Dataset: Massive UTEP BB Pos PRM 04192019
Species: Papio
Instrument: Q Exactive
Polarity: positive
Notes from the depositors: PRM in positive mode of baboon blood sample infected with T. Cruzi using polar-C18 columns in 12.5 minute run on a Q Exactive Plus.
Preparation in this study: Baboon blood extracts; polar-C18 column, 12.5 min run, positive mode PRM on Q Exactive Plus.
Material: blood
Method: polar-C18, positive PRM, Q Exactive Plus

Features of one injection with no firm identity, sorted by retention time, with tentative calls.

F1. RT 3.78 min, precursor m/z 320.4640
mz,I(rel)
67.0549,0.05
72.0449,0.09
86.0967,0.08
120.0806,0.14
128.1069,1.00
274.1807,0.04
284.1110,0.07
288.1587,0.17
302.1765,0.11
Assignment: Fragments with one fitting formula: 86.0967 C5H12N+, 72.0449 C3H6NO+.

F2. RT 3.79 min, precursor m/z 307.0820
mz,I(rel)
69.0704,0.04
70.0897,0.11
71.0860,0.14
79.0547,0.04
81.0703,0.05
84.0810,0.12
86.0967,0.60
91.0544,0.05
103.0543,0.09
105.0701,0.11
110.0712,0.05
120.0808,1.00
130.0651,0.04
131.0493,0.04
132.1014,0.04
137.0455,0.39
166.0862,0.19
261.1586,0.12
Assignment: Best ion formula, uncertain: C16H11N4O3+. This spectrum alone may not be enough to confirm it.

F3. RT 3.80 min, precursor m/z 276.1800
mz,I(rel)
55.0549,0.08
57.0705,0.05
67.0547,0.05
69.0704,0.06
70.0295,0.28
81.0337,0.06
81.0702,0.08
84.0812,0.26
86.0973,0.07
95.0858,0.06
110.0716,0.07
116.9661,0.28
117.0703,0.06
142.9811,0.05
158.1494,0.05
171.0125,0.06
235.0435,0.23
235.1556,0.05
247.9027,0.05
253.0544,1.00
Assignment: Best ion formula, uncertain: C13H26NO5+. This spectrum alone may not be enough to confirm it. Some main peaks are unassigned, so the spectrum may be mixed.

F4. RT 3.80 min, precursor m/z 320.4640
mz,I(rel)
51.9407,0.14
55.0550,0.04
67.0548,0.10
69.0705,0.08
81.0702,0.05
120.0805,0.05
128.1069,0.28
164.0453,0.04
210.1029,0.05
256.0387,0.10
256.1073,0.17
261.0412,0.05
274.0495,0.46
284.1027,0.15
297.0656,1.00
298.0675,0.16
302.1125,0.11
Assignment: Fragments with one fitting formula: 81.0702 C6H9+, 69.0705 C5H9+, 67.0548 C5H7+.

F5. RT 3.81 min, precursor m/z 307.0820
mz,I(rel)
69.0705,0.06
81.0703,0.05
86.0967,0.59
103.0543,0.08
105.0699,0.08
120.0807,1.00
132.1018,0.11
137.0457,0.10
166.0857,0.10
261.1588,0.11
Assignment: Best ion formula, uncertain: C16H11N4O3+. This spectrum alone may not be enough to confirm it.

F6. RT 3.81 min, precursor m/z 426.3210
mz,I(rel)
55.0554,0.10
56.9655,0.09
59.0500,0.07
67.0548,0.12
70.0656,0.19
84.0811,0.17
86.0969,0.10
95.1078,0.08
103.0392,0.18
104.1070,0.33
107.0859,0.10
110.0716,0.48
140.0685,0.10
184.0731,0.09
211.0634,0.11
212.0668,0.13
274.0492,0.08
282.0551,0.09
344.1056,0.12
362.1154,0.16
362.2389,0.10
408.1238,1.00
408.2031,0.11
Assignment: Fragments with one fitting formula: 107.0859 C8H11+, 104.1070 C5H14NO+, 103.0392 C4H7O3+, 86.0969 C5H12N+, 84.0811 C5H10N+, 70.0656 C4H8N+, 67.0548 C5H7+, 59.0500 C3H7O+, 55.0554 C4H7+.

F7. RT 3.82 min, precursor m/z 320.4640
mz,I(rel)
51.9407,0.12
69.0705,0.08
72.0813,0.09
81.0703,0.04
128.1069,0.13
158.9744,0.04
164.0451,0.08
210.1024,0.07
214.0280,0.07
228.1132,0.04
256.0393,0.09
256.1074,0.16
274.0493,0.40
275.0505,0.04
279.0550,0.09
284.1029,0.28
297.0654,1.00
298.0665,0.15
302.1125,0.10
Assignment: Fragments with one fitting formula: 72.0813 C4H10N+, 69.0705 C5H9+.

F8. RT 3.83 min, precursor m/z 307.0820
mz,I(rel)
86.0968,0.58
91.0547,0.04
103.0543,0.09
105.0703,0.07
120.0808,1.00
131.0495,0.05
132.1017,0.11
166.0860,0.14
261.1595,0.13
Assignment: Fragments with one fitting formula: 105.0703 C8H9+, 103.0543 C8H7+, 86.0968 C5H12N+.

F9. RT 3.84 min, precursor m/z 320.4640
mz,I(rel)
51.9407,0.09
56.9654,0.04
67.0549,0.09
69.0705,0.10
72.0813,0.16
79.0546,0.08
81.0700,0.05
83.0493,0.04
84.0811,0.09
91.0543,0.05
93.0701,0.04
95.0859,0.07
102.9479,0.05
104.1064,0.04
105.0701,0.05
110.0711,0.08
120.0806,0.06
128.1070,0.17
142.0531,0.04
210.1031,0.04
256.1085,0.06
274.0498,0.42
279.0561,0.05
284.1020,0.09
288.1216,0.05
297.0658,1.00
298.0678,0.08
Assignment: Fragments with one fitting formula: 95.0859 C7H11+, 84.0811 C5H10N+, 81.0700 C6H9+, 79.0546 C6H7+, 72.0813 C4H10N+, 69.0705 C5H9+, 67.0549 C5H7+.

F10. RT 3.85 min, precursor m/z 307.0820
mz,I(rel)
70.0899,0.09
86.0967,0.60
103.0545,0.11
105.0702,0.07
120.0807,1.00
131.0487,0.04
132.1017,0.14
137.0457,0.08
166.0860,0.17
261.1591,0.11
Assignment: Fragments with one fitting formula: 105.0702 C8H9+, 103.0545 C8H7+, 86.0967 C5H12N+.

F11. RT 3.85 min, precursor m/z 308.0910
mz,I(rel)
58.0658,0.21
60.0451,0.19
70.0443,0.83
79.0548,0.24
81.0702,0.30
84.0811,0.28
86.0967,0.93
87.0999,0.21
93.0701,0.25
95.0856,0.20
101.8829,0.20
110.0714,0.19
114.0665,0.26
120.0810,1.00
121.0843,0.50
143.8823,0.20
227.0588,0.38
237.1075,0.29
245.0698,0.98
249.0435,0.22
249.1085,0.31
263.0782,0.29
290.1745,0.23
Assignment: Fragments with one fitting formula: 120.0810 C8H10N+, 95.0856 C7H11+, 93.0701 C7H9+, 86.0967 C5H12N+, 84.0811 C5H10N+, 81.0702 C6H9+, 79.0548 C6H7+, 60.0451 C2H6NO+, 58.0658 C3H8N+.

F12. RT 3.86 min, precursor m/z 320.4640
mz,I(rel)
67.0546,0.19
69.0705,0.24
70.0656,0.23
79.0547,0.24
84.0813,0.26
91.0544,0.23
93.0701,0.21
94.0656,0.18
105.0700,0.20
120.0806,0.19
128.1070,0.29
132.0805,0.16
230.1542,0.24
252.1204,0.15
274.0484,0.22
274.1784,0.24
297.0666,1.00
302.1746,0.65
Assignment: Fragments with one fitting formula: 105.0700 C8H9+, 94.0656 C6H8N+, 93.0701 C7H9+, 91.0544 C7H7+, 84.0813 C5H10N+, 79.0547 C6H7+, 70.0656 C4H8N+, 69.0705 C5H9+, 67.0546 C5H7+.

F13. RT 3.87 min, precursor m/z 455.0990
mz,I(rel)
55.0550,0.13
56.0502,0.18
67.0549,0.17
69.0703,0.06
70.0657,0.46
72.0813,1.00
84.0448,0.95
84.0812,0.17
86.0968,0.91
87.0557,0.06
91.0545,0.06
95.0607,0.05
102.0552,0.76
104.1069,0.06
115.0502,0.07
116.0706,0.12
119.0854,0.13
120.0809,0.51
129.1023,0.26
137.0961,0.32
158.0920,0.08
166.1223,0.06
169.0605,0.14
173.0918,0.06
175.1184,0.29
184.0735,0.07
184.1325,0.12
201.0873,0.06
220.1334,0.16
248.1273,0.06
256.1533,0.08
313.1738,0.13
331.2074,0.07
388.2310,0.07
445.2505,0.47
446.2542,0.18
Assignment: Fragments with one fitting formula: 120.0809 C8H10N+, 116.0706 C5H10NO2+, 104.1069 C5H14NO+, 102.0552 C4H8NO2+, 95.0607 C5H7N2+, 91.0545 C7H7+, 87.0557 C3H7N2O+, 86.0968 C5H12N+, 84.0812 C5H10N+, 84.0448 C4H6NO+, 72.0813 C4H10N+, 70.0657 C4H8N+, 69.0703 C5H9+, 67.0549 C5H7+, 56.0502 C3H6N+, 55.0550 C4H7+.

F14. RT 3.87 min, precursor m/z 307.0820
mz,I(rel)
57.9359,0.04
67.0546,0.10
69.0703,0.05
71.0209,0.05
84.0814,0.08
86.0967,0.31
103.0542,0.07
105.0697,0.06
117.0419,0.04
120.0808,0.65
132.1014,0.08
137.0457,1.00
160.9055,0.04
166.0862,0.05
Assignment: Fragments with one fitting formula: 86.0967 C5H12N+, 84.0814 C5H10N+, 67.0546 C5H7+.

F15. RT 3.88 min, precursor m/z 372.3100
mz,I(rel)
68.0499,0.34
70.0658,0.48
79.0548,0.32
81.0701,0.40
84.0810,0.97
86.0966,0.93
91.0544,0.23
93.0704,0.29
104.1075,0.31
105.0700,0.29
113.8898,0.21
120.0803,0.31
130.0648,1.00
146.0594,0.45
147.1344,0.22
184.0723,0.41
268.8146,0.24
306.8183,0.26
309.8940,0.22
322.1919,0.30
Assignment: Tentative formulas, best first: C21H42NO4+ 0.57. Under C21H42NO4+: assigned ions: 130.0648 C9H8N+, 120.0803 C8H10N+, 105.0700 C8H9+, 104.1075 C5H14NO+, 93.0704 C7H9+, 91.0544 C7H7+, 86.0966 C5H12N+, 84.0810 C5H10N+, 81.0701 C6H9+, 79.0548 C6H7+, 70.0658 C4H8N+, 68.0499 C4H6N+.
